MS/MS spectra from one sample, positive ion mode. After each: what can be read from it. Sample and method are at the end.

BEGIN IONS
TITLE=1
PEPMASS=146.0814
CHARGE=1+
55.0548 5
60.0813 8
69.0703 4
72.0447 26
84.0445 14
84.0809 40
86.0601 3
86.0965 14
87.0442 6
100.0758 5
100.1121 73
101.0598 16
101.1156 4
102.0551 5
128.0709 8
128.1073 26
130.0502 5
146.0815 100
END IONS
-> Ion C6H12NO3+, likely [M+H]+ of C6H11NO3; structure open. RT 0.3 min.
Peak formulas, by exact mass: 146.0815 precursor; 130.0502 C5H8NO3+; 128.0709 C6H10NO2+; 102.0551 C4H8NO2+; 101.0598 C5H9O2+; 100.0758 C5H10NO+; 87.0442 C4H7O2+; 86.0601 C4H8NO+; 84.0809 C5H10N+; 84.0445 C4H6NO+; 72.0447 C3H6NO+; 69.0703 C5H9+; 60.0813 C3H10N+; 55.0548 C4H7+

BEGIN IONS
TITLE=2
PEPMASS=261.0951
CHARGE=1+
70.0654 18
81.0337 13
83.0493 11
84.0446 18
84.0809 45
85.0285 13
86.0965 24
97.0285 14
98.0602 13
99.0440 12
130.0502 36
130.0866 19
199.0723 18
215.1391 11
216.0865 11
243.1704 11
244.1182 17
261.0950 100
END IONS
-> Small ions: 130.0866 C6H12NO2+, 130.0502 C5H8NO3+, 99.0440 C5H7O2+, 98.0602 C5H8NO+, 97.0285 C5H5O2+, 86.0965 C5H12N+, 85.0285 C4H5O2+, 84.0809 C5H10N+, 84.0446 C4H6NO+, 83.0493 C5H7O+, 81.0337 C5H5O+, 70.0654 C4H8N+. Formula: undetermined. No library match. RT 0.4 min.

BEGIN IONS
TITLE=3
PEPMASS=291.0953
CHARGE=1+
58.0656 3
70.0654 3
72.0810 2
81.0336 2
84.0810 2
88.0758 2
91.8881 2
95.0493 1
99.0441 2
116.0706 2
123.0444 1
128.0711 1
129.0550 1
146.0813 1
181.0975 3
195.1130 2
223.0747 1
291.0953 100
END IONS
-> Ion C12H16N2NaO5+, likely [M+Na]+ of C12H16N2O5; structure open. Another ion of the same compound would help confirm this. RT 0.5 min.
Peak formulas, by exact mass: 291.0953 precursor; 195.1130 C10H15N2O2+; 181.0975 C9H13N2O2+; 146.0813 C6H12NO3+; 129.0550 C6H9O3+; 128.0711 C6H10NO2+; 123.0444 C7H7O2+; 116.0706 C5H10NO2+; 99.0441 C5H7O2+; 95.0493 C6H7O+; 88.0758 C4H10NO+; 84.0810 C5H10N+; 81.0336 C5H5O+; 72.0810 C4H10N+; 70.0654 C4H8N+; 58.0656 C3H8N+

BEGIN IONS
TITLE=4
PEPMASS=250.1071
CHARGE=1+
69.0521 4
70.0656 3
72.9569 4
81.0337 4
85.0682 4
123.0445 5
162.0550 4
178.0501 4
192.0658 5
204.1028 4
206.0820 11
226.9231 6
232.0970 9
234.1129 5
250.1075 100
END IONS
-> Ion formula probably C13H16NO4+. RT 0.7 min.
Peak formulas, by exact mass: 250.1075 precursor; 232.0970 C13H14NO3+; 206.0820 C11H12NO3+; 204.1028 C12H14NO2+; 192.0658 C10H10NO3+; 178.0501 C9H8NO3+; 162.0550 C9H8NO2+; 123.0445 C7H7O2+; 81.0337 C5H5O+; 70.0656 C4H8N+

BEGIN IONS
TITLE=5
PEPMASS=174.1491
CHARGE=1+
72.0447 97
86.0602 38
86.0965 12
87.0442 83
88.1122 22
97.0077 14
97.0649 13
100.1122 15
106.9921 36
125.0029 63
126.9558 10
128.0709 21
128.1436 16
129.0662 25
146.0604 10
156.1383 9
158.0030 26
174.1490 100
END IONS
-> Ion C9H20NO2+, likely [M+H]+ of C9H19NO2; structure open. RT 0.8 min.
Peak formulas, by exact mass: 174.1490 precursor; 156.1383 C9H18NO+; 128.1436 C8H18N+; 100.1122 C6H14N+; 97.0649 C6H9O+; 88.1122 C5H14N+; 87.0442 C4H7O2+; 86.0965 C5H12N+; 86.0602 C4H8NO+; 72.0447 C3H6NO+
Structure candidates for C9H19NO2 [M+H]+, most likely first: 4-(pentylamino)butanoic acid, CCCCCNCCCC(=O)O 28%; 4-(pentan-2-ylamino)butanoic acid, CCCC(C)NCCCC(=O)O 4%; 2-methyl-2-(3-methylbutylamino)propanoic acid, CC(C)CCNC(C)(C)C(=O)O 3%; other 65%

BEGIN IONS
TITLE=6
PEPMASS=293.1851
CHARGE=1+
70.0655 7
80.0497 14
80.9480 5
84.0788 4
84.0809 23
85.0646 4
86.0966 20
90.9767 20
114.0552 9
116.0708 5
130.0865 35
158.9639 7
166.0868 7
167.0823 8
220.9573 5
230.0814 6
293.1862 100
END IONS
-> Small ions: 167.0823 C8H11N2O2+, 166.0868 C9H12NO2+, 130.0865 C6H12NO2+, 116.0708 C5H10NO2+, 114.0552 C5H8NO2+, 86.0966 C5H12N+, 85.0646 C5H9O+, 84.0809 C5H10N+, 80.0497 C5H6N+, 70.0655 C4H8N+. Formula candidates: C16H25N2O3+ 0.26. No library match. RT 1.1 min.

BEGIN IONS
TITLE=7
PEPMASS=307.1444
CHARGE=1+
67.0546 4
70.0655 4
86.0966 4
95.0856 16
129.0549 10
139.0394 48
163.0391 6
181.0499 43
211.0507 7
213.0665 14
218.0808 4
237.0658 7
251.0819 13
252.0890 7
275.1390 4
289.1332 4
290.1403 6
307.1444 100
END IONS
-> Neutral losses: C4H8 to 251.0819. Small ions: 95.0856 C7H11+, 86.0966 C5H12N+, 70.0655 C4H8N+, 67.0546 C5H7+. Formula: undetermined. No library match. RT 2.5 min.

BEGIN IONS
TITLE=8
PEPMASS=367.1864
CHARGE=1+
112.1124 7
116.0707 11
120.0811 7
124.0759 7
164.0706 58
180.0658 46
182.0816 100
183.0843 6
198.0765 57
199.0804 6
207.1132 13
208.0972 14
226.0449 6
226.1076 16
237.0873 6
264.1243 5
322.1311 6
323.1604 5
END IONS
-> Ion formula probably C18H27N2O6+. RT 2.8 min.
Peak formulas, by exact mass: 323.1604 C16H23N2O5+; 264.1243 C14H18NO4+; 237.0873 C11H13N2O4+; 226.1076 C11H16NO4+; 208.0972 C11H14NO3+; 207.1132 C11H15N2O2+; 198.0765 C9H12NO4+; 182.0816 C9H12NO3+; 180.0658 C9H10NO3+; 164.0706 C9H10NO2+; 124.0759 C7H10NO+; 120.0811 C8H10N+; 116.0707 C5H10NO2+; 112.1124 C7H14N+
